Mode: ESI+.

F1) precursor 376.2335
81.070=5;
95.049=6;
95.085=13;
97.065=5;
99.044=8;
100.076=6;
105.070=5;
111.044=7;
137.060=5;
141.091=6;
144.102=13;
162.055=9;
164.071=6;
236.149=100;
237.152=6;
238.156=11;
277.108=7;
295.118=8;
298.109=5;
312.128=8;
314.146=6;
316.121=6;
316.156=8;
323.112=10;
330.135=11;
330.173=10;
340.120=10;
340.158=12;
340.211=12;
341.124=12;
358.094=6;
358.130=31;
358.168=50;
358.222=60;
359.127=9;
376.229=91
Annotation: Best ion formula, uncertain: C18H34NO7+. This ion alone may not settle the call. (p = 0.51). It comes off at 3.7 min.
Annotated peaks: m/z 81.070 C6H9+ | m/z 95.049 C6H7O+ | m/z 95.085 C7H11+ | m/z 97.065 C6H9O+ | m/z 99.044 C5H7O2+ | m/z 100.076 C5H10NO+ | m/z 105.070 C8H9+ | m/z 111.044 C6H7O2+ | m/z 137.060 C8H9O2+ | m/z 141.091 C8H13O2+ | m/z 144.102 C7H14NO2+ | m/z 162.055 C9H8NO2+ | m/z 164.071 C9H10NO2+ | m/z 236.149 C10H22NO5+ | m/z 358.222 C18H32NO6+ (loss of H2O) | m/z 376.229 C18H34NO7+ (precursor)

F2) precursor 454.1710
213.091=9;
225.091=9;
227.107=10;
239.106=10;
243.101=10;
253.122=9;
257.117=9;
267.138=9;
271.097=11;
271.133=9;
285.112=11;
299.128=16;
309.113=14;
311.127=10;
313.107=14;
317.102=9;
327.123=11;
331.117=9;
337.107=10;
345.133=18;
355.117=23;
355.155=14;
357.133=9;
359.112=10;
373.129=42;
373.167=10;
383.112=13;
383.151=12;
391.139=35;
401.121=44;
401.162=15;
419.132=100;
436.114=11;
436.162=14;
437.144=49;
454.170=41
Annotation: Likely formula C21H24O10 ([M+NH4]+, ion C21H28NO10+). A better scan would help confirm this. (p = 0.91). It comes off at 3.9 min.
Annotated peaks: m/z 213.091 C14H13O2+ | m/z 225.091 C15H13O2+ | m/z 227.107 C15H15O2+ | m/z 239.106 C16H15O2+ | m/z 243.101 C15H15O3+ | m/z 253.122 C17H17O2+ | m/z 257.117 C16H17O3+ | m/z 267.138 C18H19O2+ | m/z 271.097 C16H15O4+ | m/z 271.133 C17H19O3+ | m/z 285.112 C17H17O4+ | m/z 299.128 C18H19O4+ | m/z 309.113 C19H17O4+ | m/z 311.127 C19H19O4+ | m/z 313.107 C18H17O5+ | m/z 317.102 C17H17O6+ | m/z 327.123 C19H19O5+ | m/z 331.117 C18H19O6+ | m/z 337.107 C20H17O5+ | m/z 345.133 C19H21O6+ | m/z 355.117 C20H19O6+ (loss of CH9NO4) | m/z 357.133 C20H21O6+ (loss of CH7NO4) | m/z 359.112 C19H19O7+ (loss of C2H9NO3) | m/z 373.129 C20H21O7+ (loss of CH7NO3) | m/z 383.112 C21H19O7+ (loss of H9NO3) | m/z 391.139 C20H23O8+ (loss of CH5NO2) | m/z 437.144 C21H25O10+ (loss of NH3) | m/z 454.170 C21H28NO10+ (precursor)

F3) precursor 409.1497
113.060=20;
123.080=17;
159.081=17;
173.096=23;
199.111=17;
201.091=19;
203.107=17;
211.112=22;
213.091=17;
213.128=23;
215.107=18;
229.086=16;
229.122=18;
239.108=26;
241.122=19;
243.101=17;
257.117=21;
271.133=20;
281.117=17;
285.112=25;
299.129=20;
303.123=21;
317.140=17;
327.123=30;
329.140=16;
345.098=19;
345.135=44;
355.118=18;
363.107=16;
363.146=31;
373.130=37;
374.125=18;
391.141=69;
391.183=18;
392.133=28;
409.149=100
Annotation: Likely formula C20H24O9 ([M+H]+, ion C20H25O9+). (p = 0.91). It comes off at 3.9 min.
Possible structures for C20H24O9 [M+H]+ (probability): CC1=CC(=O)C(O)C2(C)C1CC1OC(=O)C(O)C3(O)C(C)C4(O)C(=O)OCC13C42, p=0.07 | CC1C(=O)OC2C(O)C34C5CC(C(C)(C)C)C36CC(=O)OC6OC4(C(=O)O5)C12O, p=0.06 | CC1C(=O)OC2CC34C5OC(=O)C3(OC3OC(=O)C(O)C34C(C(C)(C)C)C5O)C21, p=0.03 | CC1C(=O)OC2C(O)C34C5CC(C(C)(C)C)C36C(OC3OC36)OC4(C(=O)O5)C12O, p=0.03 | something else, p=0.81
Annotated peaks: m/z 113.060 C6H9O2+ | m/z 123.080 C8H11O+ | m/z 159.081 C11H11O+ | m/z 173.096 C12H13O+ | m/z 199.111 C14H15O+ | m/z 201.091 C13H13O2+ | m/z 203.107 C13H15O2+ | m/z 211.112 C15H15O+ | m/z 213.091 C14H13O2+ | m/z 213.128 C15H17O+ | m/z 215.107 C14H15O2+ | m/z 229.086 C14H13O3+ | m/z 229.122 C15H17O2+ | m/z 239.108 C16H15O2+ | m/z 241.122 C16H17O2+ | m/z 243.101 C15H15O3+ | m/z 257.117 C16H17O3+ | m/z 271.133 C17H19O3+ | m/z 281.117 C18H17O3+ | m/z 285.112 C17H17O4+ | m/z 299.129 C18H19O4+ | m/z 303.123 C17H19O5+ | m/z 327.123 C19H19O5+ (loss of CH6O4) | m/z 345.098 C18H17O7+ (loss of C2H8O2) | m/z 355.118 C20H19O6+ (loss of 3 H2O) | m/z 363.107 C18H19O8+ (loss of C2H6O) | m/z 409.149 C20H25O9+ (precursor)

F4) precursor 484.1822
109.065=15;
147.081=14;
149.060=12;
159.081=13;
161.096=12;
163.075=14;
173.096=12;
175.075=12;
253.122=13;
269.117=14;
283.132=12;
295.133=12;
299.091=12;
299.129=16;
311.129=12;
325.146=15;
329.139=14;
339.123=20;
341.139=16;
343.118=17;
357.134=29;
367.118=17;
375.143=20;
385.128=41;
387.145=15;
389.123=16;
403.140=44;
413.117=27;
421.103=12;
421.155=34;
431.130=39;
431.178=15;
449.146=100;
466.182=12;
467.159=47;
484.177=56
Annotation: Neutral losses: H2O + NH3 to 449.146. By mass alone: 173.096 C12H13O+, 109.065 C7H9O+. No formula scored well. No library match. It comes off at 3.9 min.

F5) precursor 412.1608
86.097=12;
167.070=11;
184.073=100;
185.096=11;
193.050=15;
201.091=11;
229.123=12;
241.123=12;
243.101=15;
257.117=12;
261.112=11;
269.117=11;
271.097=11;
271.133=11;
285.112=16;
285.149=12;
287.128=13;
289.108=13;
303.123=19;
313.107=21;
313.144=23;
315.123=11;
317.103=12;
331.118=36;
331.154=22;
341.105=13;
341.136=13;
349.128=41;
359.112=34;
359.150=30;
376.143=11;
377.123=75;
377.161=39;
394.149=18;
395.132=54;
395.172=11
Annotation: Neutral losses: H2O to 394.149, H2O + NH3 to 377.123. By mass alone: 167.070 C9H11O3+, 86.097 C5H12N+. No formula scored well. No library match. It comes off at 4.0 min.

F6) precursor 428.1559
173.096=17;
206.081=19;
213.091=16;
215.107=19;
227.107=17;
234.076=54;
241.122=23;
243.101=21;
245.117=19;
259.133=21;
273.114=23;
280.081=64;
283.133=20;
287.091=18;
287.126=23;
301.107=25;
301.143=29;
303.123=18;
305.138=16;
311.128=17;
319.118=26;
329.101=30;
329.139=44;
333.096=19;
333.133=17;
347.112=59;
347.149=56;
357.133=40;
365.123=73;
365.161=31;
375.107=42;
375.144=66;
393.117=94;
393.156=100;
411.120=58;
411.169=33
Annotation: Best ion formula, uncertain: C19H26NO10+. (p = 0.82). It comes off at 4.0 min.
Annotated peaks: m/z 173.096 C12H13O+ | m/z 206.081 C11H12NO3+ | m/z 213.091 C14H13O2+ | m/z 215.107 C14H15O2+ | m/z 227.107 C15H15O2+ | m/z 234.076 C12H12NO4+ | m/z 241.122 C16H17O2+ | m/z 243.101 C15H15O3+ | m/z 245.117 C15H17O3+ | m/z 259.133 C16H19O3+ | m/z 280.081 C13H14NO6+ | m/z 283.133 C18H19O3+ | m/z 287.091 C16H15O5+ | m/z 301.107 C17H17O5+ | m/z 301.143 C18H21O4+ | m/z 303.123 C17H19O5+ | m/z 305.138 C17H21O5+ | m/z 319.118 C17H19O6+ | m/z 329.101 C18H17O6+ (loss of CH9NO4) | m/z 333.096 C17H17O7+ (loss of C2H9NO3) | m/z 333.133 C18H21O6+ (loss of CH5NO4) | m/z 347.112 C18H19O7+ (loss of CH7NO3) | m/z 365.123 C18H21O8+ (loss of CH5NO2) | m/z 375.107 C19H19O8+ (loss of 2 H2O + NH3) | m/z 393.117 C19H21O9+ (loss of H2O + NH3)

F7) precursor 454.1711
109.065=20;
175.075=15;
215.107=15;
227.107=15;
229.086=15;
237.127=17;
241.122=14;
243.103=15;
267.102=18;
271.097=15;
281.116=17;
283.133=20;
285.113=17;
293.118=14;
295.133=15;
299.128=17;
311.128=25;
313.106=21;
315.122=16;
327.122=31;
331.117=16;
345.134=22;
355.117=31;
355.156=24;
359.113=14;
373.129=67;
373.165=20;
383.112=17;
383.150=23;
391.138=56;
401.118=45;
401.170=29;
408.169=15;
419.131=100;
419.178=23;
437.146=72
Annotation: Likely formula C21H24O10 ([M+NH4]+, ion C21H28NO10+). A better scan would help confirm this. (p = 0.92). It comes off at 4.0 min.
Annotated peaks: m/z 109.065 C7H9O+ | m/z 175.075 C11H11O2+ | m/z 215.107 C14H15O2+ | m/z 227.107 C15H15O2+ | m/z 229.086 C14H13O3+ | m/z 237.127 C17H17O+ | m/z 241.122 C16H17O2+ | m/z 243.103 C15H15O3+ | m/z 271.097 C16H15O4+ | m/z 281.116 C18H17O3+ | m/z 283.133 C18H19O3+ | m/z 285.113 C17H17O4+ | m/z 293.118 C19H17O3+ | m/z 295.133 C19H19O3+ | m/z 299.128 C18H19O4+ | m/z 311.128 C19H19O4+ | m/z 313.106 C18H17O5+ | m/z 315.122 C18H19O5+ | m/z 327.122 C19H19O5+ | m/z 331.117 C18H19O6+ | m/z 345.134 C19H21O6+ | m/z 355.117 C20H19O6+ (loss of CH9NO4) | m/z 359.113 C19H19O7+ (loss of C2H9NO3) | m/z 373.129 C20H21O7+ (loss of CH7NO3) | m/z 383.112 C21H19O7+ (loss of H9NO3) | m/z 391.138 C20H23O8+ (loss of CH5NO2)

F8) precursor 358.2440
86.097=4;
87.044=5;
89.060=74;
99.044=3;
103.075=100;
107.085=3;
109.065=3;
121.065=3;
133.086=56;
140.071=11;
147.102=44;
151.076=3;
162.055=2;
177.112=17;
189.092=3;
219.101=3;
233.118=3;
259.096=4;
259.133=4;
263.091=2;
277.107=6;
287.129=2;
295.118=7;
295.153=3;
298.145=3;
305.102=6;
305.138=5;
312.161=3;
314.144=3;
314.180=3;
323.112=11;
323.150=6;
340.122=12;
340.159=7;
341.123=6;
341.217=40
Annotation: [M+NH4]+ of C15H32O8; a weak lead is COCCOCCOCCOCCOCCOCCOCCO or something close to it. (p = 0.51). It comes off at 4.0 min.
Possible structures for C15H32O8 [M+NH4]+ (probability): COCCOCCOCCOCCOCCOCCOCCO, p=0.40 | something else, p=0.60
Annotated peaks: m/z 87.044 C4H7O2+ | m/z 89.060 C4H9O2+ | m/z 103.075 C5H11O2+ | m/z 147.102 C7H15O3+ | m/z 177.112 C8H17O4+ | m/z 341.217 C15H33O8+ (loss of NH3)

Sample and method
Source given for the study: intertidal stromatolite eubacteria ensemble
Mass spectrometer: Q Exactive
Run details: method: C18 reverse phase, positive ESI, Q Exactive; site: S4; setting: stromatolite barrage pool; material: pool water (dissolved organic matter)
Dataset: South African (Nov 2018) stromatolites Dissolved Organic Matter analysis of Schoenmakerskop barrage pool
